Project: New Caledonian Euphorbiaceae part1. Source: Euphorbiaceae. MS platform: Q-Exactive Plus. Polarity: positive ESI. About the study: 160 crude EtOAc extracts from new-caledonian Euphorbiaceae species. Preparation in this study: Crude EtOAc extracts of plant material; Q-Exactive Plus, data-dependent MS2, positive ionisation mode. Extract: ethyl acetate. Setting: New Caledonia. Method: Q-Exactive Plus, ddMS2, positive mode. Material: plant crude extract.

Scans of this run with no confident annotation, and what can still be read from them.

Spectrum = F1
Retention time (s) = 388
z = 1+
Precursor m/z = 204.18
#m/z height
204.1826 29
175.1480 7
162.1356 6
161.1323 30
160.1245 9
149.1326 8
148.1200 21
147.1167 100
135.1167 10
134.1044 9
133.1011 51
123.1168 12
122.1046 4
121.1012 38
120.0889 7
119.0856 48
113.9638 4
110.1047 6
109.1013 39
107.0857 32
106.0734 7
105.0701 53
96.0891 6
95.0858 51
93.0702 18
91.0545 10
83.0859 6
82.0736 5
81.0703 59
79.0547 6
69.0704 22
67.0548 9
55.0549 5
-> No annotation.

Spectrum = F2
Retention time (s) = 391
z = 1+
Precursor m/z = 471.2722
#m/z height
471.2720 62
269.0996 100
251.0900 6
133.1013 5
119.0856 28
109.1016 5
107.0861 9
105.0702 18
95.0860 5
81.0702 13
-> By mass alone: 119.0856 C9H11+, 109.1016 C8H13+, 107.0861 C8H11+, 105.0702 C8H9+, 81.0702 C6H9+.

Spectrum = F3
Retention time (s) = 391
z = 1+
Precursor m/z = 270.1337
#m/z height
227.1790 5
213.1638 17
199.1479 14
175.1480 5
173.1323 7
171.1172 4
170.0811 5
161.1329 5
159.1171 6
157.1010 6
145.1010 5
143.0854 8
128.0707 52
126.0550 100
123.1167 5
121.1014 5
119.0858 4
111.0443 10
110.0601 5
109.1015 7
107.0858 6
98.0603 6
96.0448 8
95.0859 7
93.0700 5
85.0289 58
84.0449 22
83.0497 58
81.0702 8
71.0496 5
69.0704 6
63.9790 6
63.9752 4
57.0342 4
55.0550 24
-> By mass alone: 128.0707 C6H10NO2+, 126.0550 C6H8NO2+, 85.0289 C4H5O2+, 83.0497 C5H7O+, 55.0550 C4H7+.

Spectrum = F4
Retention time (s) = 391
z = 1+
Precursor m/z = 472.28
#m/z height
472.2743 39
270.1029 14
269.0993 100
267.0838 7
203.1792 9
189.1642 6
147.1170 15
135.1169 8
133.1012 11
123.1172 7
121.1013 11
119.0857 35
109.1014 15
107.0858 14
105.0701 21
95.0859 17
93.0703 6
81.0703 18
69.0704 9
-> By mass alone: 147.1170 C11H15+, 119.0857 C9H11+, 105.0701 C8H9+, 95.0859 C7H11+, 81.0703 C6H9+.

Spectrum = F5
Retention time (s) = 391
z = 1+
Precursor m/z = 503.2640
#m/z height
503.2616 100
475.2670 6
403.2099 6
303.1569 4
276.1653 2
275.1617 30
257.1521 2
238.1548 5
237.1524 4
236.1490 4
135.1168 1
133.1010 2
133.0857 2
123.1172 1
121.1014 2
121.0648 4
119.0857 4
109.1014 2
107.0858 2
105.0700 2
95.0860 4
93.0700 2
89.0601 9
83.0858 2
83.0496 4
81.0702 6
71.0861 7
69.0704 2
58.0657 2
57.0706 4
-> By mass alone: 121.0648 C8H9O+, 119.0857 C9H11+, 89.0601 C4H9O2+, 81.0702 C6H9+, 71.0861 C5H11+.

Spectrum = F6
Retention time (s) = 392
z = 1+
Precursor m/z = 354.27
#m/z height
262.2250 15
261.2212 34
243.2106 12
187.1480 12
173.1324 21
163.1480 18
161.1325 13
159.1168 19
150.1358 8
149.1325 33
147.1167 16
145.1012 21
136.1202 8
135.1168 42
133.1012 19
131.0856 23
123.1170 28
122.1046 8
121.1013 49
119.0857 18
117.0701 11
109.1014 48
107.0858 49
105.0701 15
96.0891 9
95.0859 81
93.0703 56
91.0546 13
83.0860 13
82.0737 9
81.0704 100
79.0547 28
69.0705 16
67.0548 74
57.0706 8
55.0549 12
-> By mass alone: 107.0858 C8H11+, 95.0859 C7H11+, 93.0703 C7H9+, 81.0704 C6H9+, 67.0548 C5H7+.

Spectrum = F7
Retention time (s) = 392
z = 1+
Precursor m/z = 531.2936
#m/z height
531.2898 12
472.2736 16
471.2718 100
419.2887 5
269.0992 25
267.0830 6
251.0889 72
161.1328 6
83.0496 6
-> By mass alone: 161.1328 C12H17+, 83.0496 C5H7O+.

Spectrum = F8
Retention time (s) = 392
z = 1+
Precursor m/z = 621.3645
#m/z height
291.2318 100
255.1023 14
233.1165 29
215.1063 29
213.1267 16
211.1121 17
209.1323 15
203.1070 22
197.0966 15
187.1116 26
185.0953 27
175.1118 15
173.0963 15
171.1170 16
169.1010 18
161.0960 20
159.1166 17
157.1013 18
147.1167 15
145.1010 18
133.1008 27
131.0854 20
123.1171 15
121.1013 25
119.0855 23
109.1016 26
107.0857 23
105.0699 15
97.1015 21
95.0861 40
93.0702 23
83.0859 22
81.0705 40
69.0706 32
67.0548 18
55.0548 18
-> By mass alone: 133.1008 C10H13+, 109.1016 C8H13+, 95.0861 C7H11+, 81.0705 C6H9+, 69.0706 C5H9+.

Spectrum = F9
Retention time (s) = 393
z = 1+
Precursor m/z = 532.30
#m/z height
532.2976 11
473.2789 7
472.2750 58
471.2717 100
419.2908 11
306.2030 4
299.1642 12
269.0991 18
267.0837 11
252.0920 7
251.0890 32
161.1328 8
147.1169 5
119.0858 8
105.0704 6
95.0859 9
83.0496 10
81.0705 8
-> By mass alone: 161.1328 C12H17+, 119.0858 C9H11+, 95.0859 C7H11+, 83.0496 C5H7O+, 81.0705 C6H9+.

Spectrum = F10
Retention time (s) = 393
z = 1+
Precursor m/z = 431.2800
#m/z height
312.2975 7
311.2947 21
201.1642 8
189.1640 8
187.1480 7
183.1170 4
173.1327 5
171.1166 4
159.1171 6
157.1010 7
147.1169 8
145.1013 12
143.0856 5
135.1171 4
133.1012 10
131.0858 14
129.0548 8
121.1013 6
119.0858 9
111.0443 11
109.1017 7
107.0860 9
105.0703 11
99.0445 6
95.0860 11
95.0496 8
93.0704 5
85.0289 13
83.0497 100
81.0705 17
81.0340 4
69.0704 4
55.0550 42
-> By mass alone: 131.0858 C10H11+, 85.0289 C4H5O2+, 83.0497 C5H7O+, 81.0705 C6H9+, 55.0550 C4H7+.

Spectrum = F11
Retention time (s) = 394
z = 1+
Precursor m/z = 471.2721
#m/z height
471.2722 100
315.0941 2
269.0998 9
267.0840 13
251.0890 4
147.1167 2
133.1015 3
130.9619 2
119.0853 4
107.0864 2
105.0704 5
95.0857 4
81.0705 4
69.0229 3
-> By mass alone: 133.1015 C10H13+, 119.0853 C9H11+, 105.0704 C8H9+, 95.0857 C7H11+, 81.0705 C6H9+.

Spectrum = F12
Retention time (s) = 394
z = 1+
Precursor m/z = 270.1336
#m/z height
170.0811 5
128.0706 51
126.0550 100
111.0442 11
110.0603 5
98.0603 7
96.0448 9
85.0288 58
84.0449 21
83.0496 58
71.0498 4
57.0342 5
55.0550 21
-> By mass alone: 128.0706 C6H10NO2+, 126.0550 C6H8NO2+, 85.0288 C4H5O2+, 83.0496 C5H7O+, 55.0550 C4H7+.

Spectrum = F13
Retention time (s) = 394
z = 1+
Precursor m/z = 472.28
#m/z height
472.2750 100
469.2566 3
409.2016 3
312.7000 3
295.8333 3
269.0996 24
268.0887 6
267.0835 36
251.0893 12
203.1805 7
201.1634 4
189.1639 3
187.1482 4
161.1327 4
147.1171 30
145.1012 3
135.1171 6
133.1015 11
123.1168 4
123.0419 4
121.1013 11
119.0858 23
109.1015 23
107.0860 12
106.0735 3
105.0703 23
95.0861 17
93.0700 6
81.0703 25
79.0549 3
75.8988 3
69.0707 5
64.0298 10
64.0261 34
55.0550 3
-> By mass alone: 147.1171 C11H15+, 119.0858 C9H11+, 109.1015 C8H13+, 105.0703 C8H9+, 81.0703 C6H9+.

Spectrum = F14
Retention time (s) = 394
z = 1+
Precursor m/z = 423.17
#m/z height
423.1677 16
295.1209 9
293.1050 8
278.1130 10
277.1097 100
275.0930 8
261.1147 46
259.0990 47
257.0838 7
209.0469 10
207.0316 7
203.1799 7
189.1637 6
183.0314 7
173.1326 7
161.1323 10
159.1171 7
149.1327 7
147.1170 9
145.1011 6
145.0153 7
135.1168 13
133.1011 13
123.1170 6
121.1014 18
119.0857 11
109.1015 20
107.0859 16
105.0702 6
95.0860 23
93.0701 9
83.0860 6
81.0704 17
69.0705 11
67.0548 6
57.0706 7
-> By mass alone: 133.1011 C10H13+, 109.1015 C8H13+, 107.0859 C8H11+, 95.0860 C7H11+, 81.0704 C6H9+.

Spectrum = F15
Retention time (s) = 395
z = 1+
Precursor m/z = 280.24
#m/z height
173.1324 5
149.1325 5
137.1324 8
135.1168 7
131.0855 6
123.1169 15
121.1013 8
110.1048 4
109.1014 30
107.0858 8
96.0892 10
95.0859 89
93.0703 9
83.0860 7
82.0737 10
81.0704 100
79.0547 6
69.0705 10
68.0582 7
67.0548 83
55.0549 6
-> By mass alone: 123.1169 C9H15+, 109.1014 C8H13+, 95.0859 C7H11+, 81.0704 C6H9+, 67.0548 C5H7+.
